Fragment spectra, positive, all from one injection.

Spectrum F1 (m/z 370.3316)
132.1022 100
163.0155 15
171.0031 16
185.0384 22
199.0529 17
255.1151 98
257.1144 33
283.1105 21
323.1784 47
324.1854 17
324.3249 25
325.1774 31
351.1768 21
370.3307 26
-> Ion formula C22H44NO3+; adduct and structure open. It comes off at 593 s.

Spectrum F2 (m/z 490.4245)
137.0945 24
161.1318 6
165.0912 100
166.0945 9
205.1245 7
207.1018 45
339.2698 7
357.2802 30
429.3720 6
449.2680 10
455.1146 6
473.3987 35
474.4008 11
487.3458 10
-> [M+NH4]+ of C31H52O3; a weak lead is alpha-TOCHOPHERYL ACETATE, CC(=O)Oc1c(C)c(C)c2c(c1C)CCC(C)(CCCC(C)CCCC(C)CCCC(C)C)O2 or something close to it. It comes off at 597 s.
Candidates for C31H52O3 [M+NH4]+, with the chance of each: alpha-TOCHOPHERYL ACETATE, CC(=O)Oc1c(C)c(C)c2c(c1C)CCC(C)(CCCC(C)CCCC(C)CCCC(C)C)O2, p=45%; CCCCCCCCCCCCCCCCC1(C)CCc2c(C)c(OC(C)=O)c(C)c(C)c2O1, p=7%; C=C(CCCC(C)CCCC(C)CCCC(C)C)CCc1c(C)c(OC(C)=O)c(C)c(C)c1O, p=5%; CC(=O)Cc1c(O)c(C)c(C)c2c1CCC(C)(CCCC(C)CCCC(C)CCCC(C)C)O2, p=4%; none of these, p=39%
Fragment ions: 473.3987 = C31H53O3+ loss of NH3; 429.3720 = C29H49O2+ loss of C2H7NO; 207.1018 = C12H15O3+; 165.0912 = C10H13O2+; 161.1318 = C12H17+

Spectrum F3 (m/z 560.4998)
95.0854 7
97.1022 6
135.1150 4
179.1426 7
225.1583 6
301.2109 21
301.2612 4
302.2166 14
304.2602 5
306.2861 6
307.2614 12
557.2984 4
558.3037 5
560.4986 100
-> Ion formula C34H67NNaO3+; adduct and structure open. This ion alone may not settle the call. It comes off at 598 s.

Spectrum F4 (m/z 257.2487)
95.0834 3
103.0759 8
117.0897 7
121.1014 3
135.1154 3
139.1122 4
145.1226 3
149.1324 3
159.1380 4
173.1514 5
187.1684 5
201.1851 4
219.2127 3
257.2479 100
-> Best ion formula, uncertain: C16H33O2+. It comes off at 599 s.

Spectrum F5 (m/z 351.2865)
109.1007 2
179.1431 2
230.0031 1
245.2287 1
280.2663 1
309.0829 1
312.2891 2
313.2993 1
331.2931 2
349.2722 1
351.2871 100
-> Ion formula C20H40NaO3+; adduct and structure open. This ion alone may not settle the call. It comes off at 599 s.

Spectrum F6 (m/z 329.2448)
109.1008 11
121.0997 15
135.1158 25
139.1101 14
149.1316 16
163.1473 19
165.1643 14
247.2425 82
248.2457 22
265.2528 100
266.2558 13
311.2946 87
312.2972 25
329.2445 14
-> Fragments with one fitting formula: 165.1643 C12H21+, 163.1473 C12H19+, 149.1316 C11H17+, 109.1008 C8H13+. No confident formula. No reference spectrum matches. It comes off at 599 s.

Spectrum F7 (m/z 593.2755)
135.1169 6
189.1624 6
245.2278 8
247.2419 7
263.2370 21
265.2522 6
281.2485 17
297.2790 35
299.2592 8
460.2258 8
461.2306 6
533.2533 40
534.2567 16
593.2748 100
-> Best ion formula, uncertain: C35H37N4O5+. A better scan would help confirm this. It comes off at 604 s.

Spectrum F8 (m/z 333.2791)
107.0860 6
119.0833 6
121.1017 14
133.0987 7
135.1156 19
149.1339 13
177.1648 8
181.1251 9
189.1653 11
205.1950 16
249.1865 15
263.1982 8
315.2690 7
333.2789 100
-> Ion formula C22H37O2+; adduct and structure open. It comes off at 604 s.

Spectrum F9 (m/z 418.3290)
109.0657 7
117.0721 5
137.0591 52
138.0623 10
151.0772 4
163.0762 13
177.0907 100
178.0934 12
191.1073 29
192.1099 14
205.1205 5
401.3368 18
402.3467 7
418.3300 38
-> Best ion formula, uncertain: C26H44NO3+. A better scan would help confirm this. It comes off at 605 s.
Fragment ions: 418.3300 = C26H44NO3+ (precursor); 191.1073 = C12H15O2+; 177.0907 = C11H13O2+; 163.0762 = C10H11O2+; 137.0591 = C8H9O2+; 109.0657 = C7H9O+

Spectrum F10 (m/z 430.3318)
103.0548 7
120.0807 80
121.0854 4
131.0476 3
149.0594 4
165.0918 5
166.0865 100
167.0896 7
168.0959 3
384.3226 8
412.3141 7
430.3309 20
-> Tentatively the lipid FA 18:1 amide of phenylalanine (C27H43NO3, [M+H]+). It comes off at 607 s.
Fragment ions: 430.3309 = C27H44NO3+ (precursor); 166.0865 = C9H12NO2+; 165.0918 = C10H13O2+; 120.0807 = C8H10N+; 103.0548 = C8H7+

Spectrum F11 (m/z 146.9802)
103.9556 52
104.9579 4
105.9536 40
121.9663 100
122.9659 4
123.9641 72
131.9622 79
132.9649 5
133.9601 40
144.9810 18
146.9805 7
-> Reads as inorganic or metal-containing ion. It comes off at 611 s.

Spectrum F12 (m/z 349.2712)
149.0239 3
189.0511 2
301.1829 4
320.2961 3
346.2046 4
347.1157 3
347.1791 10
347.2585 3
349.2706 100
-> Ion formula C20H38NaO3+; adduct and structure open. This ion alone may not settle the call. It comes off at 613 s.

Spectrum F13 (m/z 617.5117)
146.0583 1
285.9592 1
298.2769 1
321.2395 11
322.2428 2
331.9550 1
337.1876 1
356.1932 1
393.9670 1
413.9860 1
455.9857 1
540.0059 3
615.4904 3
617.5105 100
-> Best ion formula, uncertain: C37H70NaO5+. A better scan would help confirm this. It comes off at 616 s.

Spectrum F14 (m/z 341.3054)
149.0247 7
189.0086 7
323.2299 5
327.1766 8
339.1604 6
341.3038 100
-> Best ion formula, uncertain: C21H41O3+. A better scan would help confirm this. It comes off at 616 s.

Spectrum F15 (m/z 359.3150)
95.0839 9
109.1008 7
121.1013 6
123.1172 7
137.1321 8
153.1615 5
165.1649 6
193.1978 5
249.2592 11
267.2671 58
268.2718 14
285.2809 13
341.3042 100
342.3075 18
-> Likely the lipid MG 18:0 (C21H42O4, [M+H]+). It comes off at 616 s.
Fragment ions: 341.3042 = C21H41O3+ loss of H2O; 267.2671 = C18H35O+ loss of C3H8O3; 137.1321 = C10H17+; 123.1172 = C9H15+; 121.1013 = C9H13+; 109.1008 = C8H13+

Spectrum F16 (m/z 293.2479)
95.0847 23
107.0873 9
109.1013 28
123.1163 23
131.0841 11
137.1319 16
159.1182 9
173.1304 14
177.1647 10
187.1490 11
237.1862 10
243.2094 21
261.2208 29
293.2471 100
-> Tentatively the lipid FA 18:3 methyl ester (C19H32O2, [M+H]+). It comes off at 618 s.
Fragment ions: 293.2471 = C19H33O2+ (precursor); 261.2208 = C18H29O+ loss of CH4O; 243.2094 = C18H27+ loss of CH6O2; 237.1862 = C15H25O2+ loss of C4H8; 177.1647 = C13H21+ loss of C6H12O2; 137.1319 = C10H17+ loss of C9H16O2; 123.1163 = C9H15+ loss of C10H18O2; 109.1013 = C8H13+ loss of C11H20O2; 95.0847 = C7H11+ loss of C12H22O2

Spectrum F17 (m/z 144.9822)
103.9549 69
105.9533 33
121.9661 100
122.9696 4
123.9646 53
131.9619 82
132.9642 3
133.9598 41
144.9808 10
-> Reads as inorganic or metal-containing ion. It comes off at 619 s.

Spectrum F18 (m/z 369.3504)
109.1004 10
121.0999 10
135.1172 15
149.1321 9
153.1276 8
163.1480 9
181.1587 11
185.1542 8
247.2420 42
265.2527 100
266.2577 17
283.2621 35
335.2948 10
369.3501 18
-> Best ion formula, uncertain: C27H45+. This spectrum alone may not be enough to confirm it. Much of the strong signal is not assigned to this ion. It comes off at 619 s.

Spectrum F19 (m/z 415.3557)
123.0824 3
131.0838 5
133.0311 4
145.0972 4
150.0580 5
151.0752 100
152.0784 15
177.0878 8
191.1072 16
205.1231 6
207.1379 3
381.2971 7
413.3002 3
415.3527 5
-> Best ion formula, uncertain: C28H47O2+. A better scan would help confirm this. It comes off at 619 s.
Candidates for C28H46O2 [M+H]+, with the chance of each: CC(C)=CCCC(C)CCCC(C)CCCC1(C)CCc2cc(O)c(C)c(C)c2O1, p=8%; CC(=CCCC(C)CCCC1(C)CCc2cc(O)c(C)c(C)c2O1)CCCC(C)C, p=7%; CC(=CCCC1(C)CCc2cc(O)c(C)c(C)c2O1)CCCC(C)CCCC(C)C, p=7%; CC(=CCCC(C)CCCC1(C)CCc2c(C)c(O)cc(C)c2O1)CCCC(C)C, p=4%; CC(=CCC1=C(C)C(=O)C(C)=CC1=O)CCCC(C)CCCC(C)CCCC(C)C, p=3%; none of these, p=71%
Fragment ions: 415.3527 = C28H47O2+ (precursor); 205.1231 = C13H17O2+; 191.1072 = C12H15O2+; 151.0752 = C9H11O2+

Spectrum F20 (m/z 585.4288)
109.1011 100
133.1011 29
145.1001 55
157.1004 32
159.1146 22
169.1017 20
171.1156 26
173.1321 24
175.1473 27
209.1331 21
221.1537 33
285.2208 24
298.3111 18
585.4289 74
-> Ion C40H57O3+, likely [M+H]+ of C40H56O3; structure open. Class: Prenol lipids. It comes off at 620 s.
Candidates for C40H56O3 [M+H]+, with the chance of each: Antheraxanthin, CC(C=CC=C(C)C=CC1=C(C)CC(O)CC1(C)C)=CC=CC=C(C)C=CC=C(C)C=CC12OC1(C)CC(O)CC2(C)C, p=24%; capsanthin, CC(C=CC=C(C)C=CC(=O)C1(C)CC(O)CC1(C)C)=CC=CC=C(C)C=CC=C(C)C=CC1=C(C)CC(O)CC1(C)C, p=21%; CC(=O)CCCC(C)(C)C(=O)C=CC(C)=CC=CC(C)=CC=CC=C(C)C=CC=C(C)C=CC12OC1(C)CCCC2(C)C, p=4%; none of these, p=51%
Fragment ions: 585.4289 = C40H57O3+ (precursor); 285.2208 = C20H29O+; 221.1537 = C14H21O2+; 209.1331 = C16H17+; 175.1473 = C13H19+; 173.1321 = C13H17+; 169.1017 = C13H13+; 157.1004 = C12H13+; 145.1001 = C11H13+; 133.1011 = C10H13+; 109.1011 = C8H13+

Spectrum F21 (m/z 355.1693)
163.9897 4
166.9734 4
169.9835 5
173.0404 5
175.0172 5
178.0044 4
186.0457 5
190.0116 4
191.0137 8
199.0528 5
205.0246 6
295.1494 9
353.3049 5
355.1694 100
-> Precursor loses C2H4O2 to 295.1494. No confident formula. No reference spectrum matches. It comes off at 620 s.

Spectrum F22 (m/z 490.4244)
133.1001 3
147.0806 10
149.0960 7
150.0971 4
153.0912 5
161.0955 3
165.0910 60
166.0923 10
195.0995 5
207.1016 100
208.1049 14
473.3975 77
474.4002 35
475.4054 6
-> [M+NH4]+ of C31H52O3; probably alpha-TOCHOPHERYL ACETATE, CC(=O)Oc1c(C)c(C)c2c(c1C)CCC(C)(CCCC(C)CCCC(C)CCCC(C)C)O2 or a near isomer. Class: Prenol lipids. It comes off at 625 s.
Candidates for C31H52O3 [M+NH4]+, with the chance of each: alpha-TOCHOPHERYL ACETATE, CC(=O)Oc1c(C)c(C)c2c(c1C)CCC(C)(CCCC(C)CCCC(C)CCCC(C)C)O2, p=79%; none of these, p=21%
Fragment ions: 473.3975 = C31H53O3+ loss of NH3; 207.1016 = C12H15O3+; 165.0910 = C10H13O2+; 153.0912 = C9H13O2+; 149.0960 = C10H13O+; 147.0806 = C10H11O+

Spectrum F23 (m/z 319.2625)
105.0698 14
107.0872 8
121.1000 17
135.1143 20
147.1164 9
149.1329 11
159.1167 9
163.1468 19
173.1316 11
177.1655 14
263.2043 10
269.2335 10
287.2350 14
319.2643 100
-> Best ion formula, uncertain: C21H35O2+. It comes off at 634 s.

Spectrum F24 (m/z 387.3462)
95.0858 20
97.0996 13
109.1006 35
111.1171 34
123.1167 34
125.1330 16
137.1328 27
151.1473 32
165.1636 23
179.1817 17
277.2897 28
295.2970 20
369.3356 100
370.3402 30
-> Tentatively the lipid MG 20:0 (C23H46O4, [M+H]+). It comes off at 634 s.
Fragment ions: 369.3356 = C23H45O3+ loss of H2O; 277.2897 = C20H37+ loss of C3H10O4; 165.1636 = C12H21+; 151.1473 = C11H19+; 137.1328 = C10H17+; 125.1330 = C9H17+; 123.1167 = C9H15+; 111.1171 = C8H15+; 109.1006 = C8H13+; 95.0858 = C7H11+

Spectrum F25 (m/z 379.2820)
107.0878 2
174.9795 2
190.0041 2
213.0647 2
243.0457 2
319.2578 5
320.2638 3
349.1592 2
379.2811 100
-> Ion formula C21H40NaO4+; adduct and structure open. This ion alone may not settle the call. It comes off at 644 s.

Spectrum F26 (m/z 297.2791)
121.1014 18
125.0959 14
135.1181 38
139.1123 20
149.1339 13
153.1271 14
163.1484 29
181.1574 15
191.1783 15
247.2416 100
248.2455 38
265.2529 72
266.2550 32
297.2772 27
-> Ion C19H37O2+, likely [M+H]+ of C19H36O2; structure open. Class: Fatty Acyls. It comes off at 645 s.
Fragment ions: 297.2772 = C19H37O2+ (precursor); 265.2529 = C18H33O+ loss of CH4O; 247.2416 = C18H31+ loss of CH6O2; 181.1574 = C12H21O+ loss of C7H16O; 163.1484 = C12H19+ loss of C7H18O2; 153.1271 = C10H17O+ loss of C9H20O; 139.1123 = C9H15O+ loss of C10H22O; 125.0959 = C8H13O+ loss of C11H24O; 121.1014 = C9H13+ loss of C10H24O2

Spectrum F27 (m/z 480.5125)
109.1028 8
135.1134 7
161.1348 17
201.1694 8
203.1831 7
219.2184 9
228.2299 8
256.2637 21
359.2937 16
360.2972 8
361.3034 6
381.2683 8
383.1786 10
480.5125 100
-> Ion formula C32H66NO+; adduct and structure open. A better scan would help confirm this. It comes off at 647 s.

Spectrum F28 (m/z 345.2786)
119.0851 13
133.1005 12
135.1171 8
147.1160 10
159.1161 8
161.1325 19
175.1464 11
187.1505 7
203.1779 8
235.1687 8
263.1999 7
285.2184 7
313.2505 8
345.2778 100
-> Likely the lipid FA 22:5 methyl ester (C23H36O2, [M+H]+). It comes off at 648 s.
Fragment ions: 345.2778 = C23H37O2+ (precursor); 313.2505 = C22H33O+ loss of CH4O; 263.1999 = C17H27O2+ loss of C6H10; 235.1687 = C15H23O2+ loss of C8H14; 161.1325 = C12H17+ loss of C11H20O2; 159.1161 = C12H15+ loss of C11H22O2; 147.1160 = C11H15+ loss of C12H22O2; 135.1171 = C10H15+; 133.1005 = C10H13+; 119.0851 = C9H11+

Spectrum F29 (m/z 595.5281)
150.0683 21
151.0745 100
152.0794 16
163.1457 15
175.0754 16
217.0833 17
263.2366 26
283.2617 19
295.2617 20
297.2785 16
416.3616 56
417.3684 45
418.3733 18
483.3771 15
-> Ion C37H71O5+, likely [M+H]+ of C37H70O5; structure open. A better scan would help confirm this. It comes off at 648 s.
Fragment ions: 297.2785 = C19H37O2+; 295.2617 = C19H35O2+; 283.2617 = C18H35O2+; 263.2366 = C18H31O+; 175.0754 = C11H11O2+; 151.0745 = C9H11O2+; 150.0683 = C9H10O2+•

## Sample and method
Species: Homo sapiens
MS platform: maXis
Study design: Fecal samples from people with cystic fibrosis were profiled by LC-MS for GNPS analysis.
This injection: material: feces; clinical group: cystic fibrosis
Title: CF Fecal study
